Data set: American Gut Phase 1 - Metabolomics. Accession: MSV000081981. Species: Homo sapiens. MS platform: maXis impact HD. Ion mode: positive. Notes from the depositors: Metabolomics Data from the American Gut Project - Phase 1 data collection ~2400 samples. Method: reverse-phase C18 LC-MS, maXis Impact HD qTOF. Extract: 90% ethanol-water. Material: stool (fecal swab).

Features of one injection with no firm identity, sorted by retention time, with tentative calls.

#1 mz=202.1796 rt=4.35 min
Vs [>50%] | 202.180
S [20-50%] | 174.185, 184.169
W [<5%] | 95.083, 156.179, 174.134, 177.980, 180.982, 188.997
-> Mass differences fit H2O to 184.169, CO to 174.185. Ion C11H24NO2+, likely [M+H]+ of C11H23NO2; structure open. Estimated probability 0.76.

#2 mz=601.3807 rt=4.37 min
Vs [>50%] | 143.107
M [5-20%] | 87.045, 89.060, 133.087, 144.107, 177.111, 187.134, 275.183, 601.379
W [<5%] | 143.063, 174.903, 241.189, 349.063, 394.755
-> Tentative composition C28H57O13+. A better scan would help confirm this. Estimated probability 0.82.
Structure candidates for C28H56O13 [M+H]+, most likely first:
  CCC(C)(C)C(=O)OCCOCCOCCOCCOCCOCCOCCOCCOCCOCCOCCO, p=11%
  CCCCCC(=O)OCCOCCOCCOCCOCCOCCOCCOCCOCCOCCOCCO, p=3%
  other, p=86%

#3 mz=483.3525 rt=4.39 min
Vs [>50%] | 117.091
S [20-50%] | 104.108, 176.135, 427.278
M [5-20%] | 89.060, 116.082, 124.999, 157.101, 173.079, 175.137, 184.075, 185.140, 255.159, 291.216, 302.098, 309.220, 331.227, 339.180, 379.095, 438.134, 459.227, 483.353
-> [M+H]+ of C24H50O9; best candidate, uncertain: PPG (8), CC(O)COC(C)COC(C)COC(C)COC(C)COC(C)COC(C)COC(C)CO.

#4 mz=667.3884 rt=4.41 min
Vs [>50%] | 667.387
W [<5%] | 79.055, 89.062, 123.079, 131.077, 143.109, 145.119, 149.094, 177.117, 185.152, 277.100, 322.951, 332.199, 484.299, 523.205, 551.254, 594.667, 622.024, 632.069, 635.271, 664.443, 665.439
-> Tentative composition C30H60NaO14+. This ion alone may not settle the call.

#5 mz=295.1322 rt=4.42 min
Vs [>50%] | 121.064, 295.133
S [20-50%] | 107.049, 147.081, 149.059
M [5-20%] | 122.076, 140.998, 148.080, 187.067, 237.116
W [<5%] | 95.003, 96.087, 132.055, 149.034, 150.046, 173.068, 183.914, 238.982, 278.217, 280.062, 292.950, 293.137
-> Ion formula C19H19O3+; adduct and structure open. A better scan would help confirm this. Estimated probability 0.97.

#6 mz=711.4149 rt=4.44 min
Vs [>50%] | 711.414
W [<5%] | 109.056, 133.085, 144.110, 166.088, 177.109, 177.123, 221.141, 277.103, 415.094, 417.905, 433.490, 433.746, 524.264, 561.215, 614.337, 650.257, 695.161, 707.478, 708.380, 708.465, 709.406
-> Tentative composition C32H64NaO15+. This ion alone may not settle the call.

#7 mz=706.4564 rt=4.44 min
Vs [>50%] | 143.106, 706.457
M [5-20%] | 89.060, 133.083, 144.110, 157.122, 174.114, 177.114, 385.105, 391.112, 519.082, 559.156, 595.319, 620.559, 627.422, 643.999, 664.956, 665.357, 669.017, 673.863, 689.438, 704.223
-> Tentative composition C32H68NO15+. A better scan would help confirm this.

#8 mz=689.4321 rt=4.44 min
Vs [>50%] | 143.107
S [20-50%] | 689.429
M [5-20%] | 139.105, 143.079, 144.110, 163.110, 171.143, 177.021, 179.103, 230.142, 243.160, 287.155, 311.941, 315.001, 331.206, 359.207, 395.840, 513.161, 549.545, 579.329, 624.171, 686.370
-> Tentative composition C32H65O15+. This ion alone may not settle the call.

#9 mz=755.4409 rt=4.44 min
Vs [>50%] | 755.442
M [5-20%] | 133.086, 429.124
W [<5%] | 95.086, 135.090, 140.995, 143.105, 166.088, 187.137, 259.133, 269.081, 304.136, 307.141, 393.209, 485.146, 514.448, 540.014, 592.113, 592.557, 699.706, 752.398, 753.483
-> Tentative composition C34H68NaO16+. This ion alone may not settle the call.

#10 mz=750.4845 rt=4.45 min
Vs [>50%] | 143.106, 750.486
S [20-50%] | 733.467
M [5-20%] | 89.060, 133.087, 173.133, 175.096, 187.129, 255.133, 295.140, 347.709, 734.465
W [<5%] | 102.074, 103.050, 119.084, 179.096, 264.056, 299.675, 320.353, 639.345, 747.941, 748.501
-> Ion C34H72NO16+, likely [M+NH4]+ of C34H68O16; structure open. A better scan would help confirm this. Estimated probability 0.82.
Structure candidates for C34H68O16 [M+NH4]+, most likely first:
  CCCCCC(=O)OCCOCCOCCOCCOCCOCCOCCOCCOCCOCCOCCOCCOCCOCCO (in silico), p=16%
  other, p=84%

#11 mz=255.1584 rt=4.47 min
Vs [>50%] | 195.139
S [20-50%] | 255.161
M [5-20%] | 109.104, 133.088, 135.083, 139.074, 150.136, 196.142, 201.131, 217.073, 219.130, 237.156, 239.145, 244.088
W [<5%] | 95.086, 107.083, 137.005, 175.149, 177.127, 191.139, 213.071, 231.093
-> Tentative composition C14H23O4+. A better scan would help confirm this.

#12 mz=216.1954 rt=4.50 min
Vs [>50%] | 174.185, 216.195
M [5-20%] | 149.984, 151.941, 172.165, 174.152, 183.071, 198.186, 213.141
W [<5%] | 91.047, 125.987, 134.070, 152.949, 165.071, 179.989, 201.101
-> Mass differences fit C2H2O to 174.185. Ion C12H26NO2+, likely [M+H]+ of C12H25NO2; structure open. A better scan would help confirm this. Estimated probability 0.83.

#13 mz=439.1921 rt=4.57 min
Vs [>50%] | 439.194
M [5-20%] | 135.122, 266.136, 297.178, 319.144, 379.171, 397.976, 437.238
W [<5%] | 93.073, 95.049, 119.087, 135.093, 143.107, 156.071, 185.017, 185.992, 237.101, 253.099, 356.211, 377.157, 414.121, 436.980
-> Mass differences fit C2H4O2 to 379.171. Tentative composition C20H32NaO9+. A better scan would help confirm this.

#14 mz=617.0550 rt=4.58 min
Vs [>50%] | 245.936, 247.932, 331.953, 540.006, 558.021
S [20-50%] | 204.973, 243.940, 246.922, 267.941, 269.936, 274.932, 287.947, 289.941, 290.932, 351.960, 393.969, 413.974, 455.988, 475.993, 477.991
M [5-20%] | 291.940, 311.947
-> Likely inorganic or metal-containing ion. Estimated probability 0.80.

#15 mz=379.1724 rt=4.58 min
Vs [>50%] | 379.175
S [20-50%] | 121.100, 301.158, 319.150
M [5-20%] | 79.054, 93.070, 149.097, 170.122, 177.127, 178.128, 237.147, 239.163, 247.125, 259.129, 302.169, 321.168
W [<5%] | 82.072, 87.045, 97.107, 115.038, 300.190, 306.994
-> Mass differences fit C2H4O2 to 319.150. By mass alone: 115.038 C5H7O3+, 93.070 C7H9+, 87.045 C4H7O2+, 79.054 C6H7+.

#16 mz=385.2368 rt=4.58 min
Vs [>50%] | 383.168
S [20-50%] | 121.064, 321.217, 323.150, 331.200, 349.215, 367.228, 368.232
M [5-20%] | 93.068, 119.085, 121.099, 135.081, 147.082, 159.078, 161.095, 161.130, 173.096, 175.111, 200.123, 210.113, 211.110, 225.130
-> Mass differences fit 2 H2O to 349.215. Ion formula C24H33O4+; adduct and structure open. A better scan would help confirm this.

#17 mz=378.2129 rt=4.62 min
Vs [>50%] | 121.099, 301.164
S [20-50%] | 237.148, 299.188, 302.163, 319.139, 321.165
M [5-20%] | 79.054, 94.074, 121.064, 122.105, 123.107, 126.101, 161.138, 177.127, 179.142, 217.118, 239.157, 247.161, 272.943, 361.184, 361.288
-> Mass differences fit NH3 to 361.184, C3H9N to 319.139. Ion formula C17H32NO8+; adduct and structure open. A better scan would help confirm this. Some main peaks are unassigned, so the spectrum may be mixed.

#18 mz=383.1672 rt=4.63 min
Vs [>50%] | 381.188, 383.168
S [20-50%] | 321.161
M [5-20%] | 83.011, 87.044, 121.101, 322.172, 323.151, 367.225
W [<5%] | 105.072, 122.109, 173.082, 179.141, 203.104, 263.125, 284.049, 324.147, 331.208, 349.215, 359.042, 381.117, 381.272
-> Tentative composition C17H28NaO8+. A better scan would help confirm this.

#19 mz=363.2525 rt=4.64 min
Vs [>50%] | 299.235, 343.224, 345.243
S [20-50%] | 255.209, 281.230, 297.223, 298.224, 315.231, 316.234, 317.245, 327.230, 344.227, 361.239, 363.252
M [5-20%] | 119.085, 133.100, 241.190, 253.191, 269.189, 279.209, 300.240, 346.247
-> Mass differences fit H2O to 345.243, 2 H2O to 327.230, CH2O2 + H2O to 299.235. Ion formula C22H35O4+; adduct and structure open.

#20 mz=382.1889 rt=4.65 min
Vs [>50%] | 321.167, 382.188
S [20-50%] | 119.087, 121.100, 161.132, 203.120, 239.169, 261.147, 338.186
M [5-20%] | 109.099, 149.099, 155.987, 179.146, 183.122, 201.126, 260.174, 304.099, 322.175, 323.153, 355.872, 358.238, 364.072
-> By mass alone: 161.132 C12H17+.

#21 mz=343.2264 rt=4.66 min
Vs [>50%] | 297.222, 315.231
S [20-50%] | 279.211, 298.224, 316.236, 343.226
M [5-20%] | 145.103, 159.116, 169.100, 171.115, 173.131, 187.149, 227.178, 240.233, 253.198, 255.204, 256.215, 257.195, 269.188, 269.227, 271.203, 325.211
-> Mass differences fit CO to 315.231, CH2O2 + H2O to 279.211. Ion C22H31O3+, likely [M+H]+ of C22H30O3; structure open. A better scan would help confirm this. Estimated probability 0.72.
Structure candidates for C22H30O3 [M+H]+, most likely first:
  Trimegestone, CC(O)C(=O)C1(C)CCC2C3CCC4=CC(=O)CCC4=C3CCC21C, p=8%
  CC12C=CC(=O)CC1CCC1C2CCC2(C)C1CCC21CC(=O)CO1, p=3%
  other, p=89%

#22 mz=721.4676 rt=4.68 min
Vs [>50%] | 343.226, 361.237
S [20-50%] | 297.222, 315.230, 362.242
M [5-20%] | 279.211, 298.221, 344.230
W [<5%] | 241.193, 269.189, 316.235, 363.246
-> Tentative composition C44H65O8+. Estimated probability 0.51.
